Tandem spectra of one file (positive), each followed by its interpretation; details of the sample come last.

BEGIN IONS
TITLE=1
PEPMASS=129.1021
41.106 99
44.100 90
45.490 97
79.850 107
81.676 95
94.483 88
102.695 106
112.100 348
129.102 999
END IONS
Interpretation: The ion is C6H13N2O+. This scan alone may not settle the call. RT = 690 s Collision energy 50.

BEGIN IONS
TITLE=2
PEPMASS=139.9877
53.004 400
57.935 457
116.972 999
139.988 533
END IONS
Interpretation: Likely inorganic or metal-containing ion. This scan alone may not settle the call. RT = 691 s Collision energy 50.

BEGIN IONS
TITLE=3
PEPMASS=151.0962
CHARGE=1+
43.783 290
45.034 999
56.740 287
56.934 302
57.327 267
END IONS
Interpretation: The ion is C6H15O4+. Much of the strong signal is not assigned to this ion. RT = 691 s Collision energy 50.

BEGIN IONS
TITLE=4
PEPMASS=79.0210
53.838 109
61.011 153 C2H5S+
63.998 334
73.063 109
79.021 999 C2H7OS+ (precursor)
END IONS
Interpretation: Ion C2H7OS+, likely [M+H]+ of C2H6OS; structure open. RT = 691 s Collision energy 50.
Chance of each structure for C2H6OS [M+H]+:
  10% Dimethyl sulfoxide, C[S+](C)[O-]
  3% 2-Mercaptoethanol, OCCS
  87% not listed

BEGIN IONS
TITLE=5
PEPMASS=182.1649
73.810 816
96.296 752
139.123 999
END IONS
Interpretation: The ion is C10H20N3+. This scan alone may not settle the call. RT = 690 s Collision energy 50.

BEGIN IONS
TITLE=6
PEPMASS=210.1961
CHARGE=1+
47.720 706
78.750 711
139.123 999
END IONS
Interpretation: Best ion formula, uncertain: C12H24N3+. This scan alone may not settle the call. Much of the strong signal is not assigned to this ion. RT = 692 s Collision energy 50.

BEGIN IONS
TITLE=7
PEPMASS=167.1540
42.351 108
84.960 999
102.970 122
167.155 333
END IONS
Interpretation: Likely inorganic or metal-containing ion. This scan alone may not settle the call. The spectrum may be mixed. RT = 690 s Collision energy 50.

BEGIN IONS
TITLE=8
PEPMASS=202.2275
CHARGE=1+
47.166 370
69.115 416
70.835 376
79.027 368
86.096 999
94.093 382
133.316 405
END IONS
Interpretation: The ion is C11H28N3+. Much of the strong signal is not assigned to this ion. RT = 691 s Collision energy 50.

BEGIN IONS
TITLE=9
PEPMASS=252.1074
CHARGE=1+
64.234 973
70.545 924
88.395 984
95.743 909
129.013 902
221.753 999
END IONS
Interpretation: Best ion formula, uncertain: C9H18NO7+. This scan alone may not settle the call. Much of the strong signal is not assigned to this ion. RT = 691 s Collision energy 50.

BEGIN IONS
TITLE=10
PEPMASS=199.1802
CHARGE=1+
48.749 193
58.120 208
74.096 999 C4H12N+
80.487 201
94.149 206
100.075 213 C5H10NO+
END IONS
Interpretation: Ion C11H23N2O+, likely [M+H]+ of C11H22N2O; structure open. Class: Organic carbonic acids and derivatives. RT = 690 s Collision energy 50.
Chance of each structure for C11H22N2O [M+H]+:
  21% 3-cyclohexyl-1,1-diethylurea, CCN(CC)C(=O)NC1CCCCC1
  79% not listed

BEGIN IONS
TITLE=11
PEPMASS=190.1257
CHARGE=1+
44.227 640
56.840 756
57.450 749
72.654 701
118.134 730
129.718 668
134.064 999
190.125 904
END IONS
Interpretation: Best ion formula, uncertain: C9H20NOS+. This scan alone may not settle the call. Much of the strong signal is not assigned to this ion. RT = 691 s Collision energy 50.

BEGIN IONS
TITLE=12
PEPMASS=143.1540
72.081 568 C4H10N+
88.393 229
100.112 999 C6H14N+
END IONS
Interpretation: The ion is C8H19N2+. RT = 691 s Collision energy 50.

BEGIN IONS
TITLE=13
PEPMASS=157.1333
60.196 443
70.065 619 C4H8N+
84.348 503
113.107 999 C6H13N2+
131.143 468
END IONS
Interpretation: Ion C8H17N2O+, likely [M+H]+ of C8H16N2O; structure open. RT = 690 s Collision energy 50.

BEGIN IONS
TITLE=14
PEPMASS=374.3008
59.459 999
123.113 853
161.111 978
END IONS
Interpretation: Best ion formula, uncertain: C19H40N3O4+. This scan alone may not settle the call. Much of the strong signal is not assigned to this ion. RT = 690 s Collision energy 50.

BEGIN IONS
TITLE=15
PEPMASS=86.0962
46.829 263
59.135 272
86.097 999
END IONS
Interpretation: The ion is C5H12N+. This scan alone may not settle the call. RT = 692 s Collision energy 50.

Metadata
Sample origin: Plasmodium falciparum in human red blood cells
Acquired on: Thermo Orbitrap Exploris 240
Sample metadata: health: infected; time: 8 h; material: red blood cells; strain: PfD7-GFP; dose: 41 µM; chromatography: HILIC; Atlantis Premier BEH Z-HILIC (100 x 2.1mm, 1.7um)
Dataset: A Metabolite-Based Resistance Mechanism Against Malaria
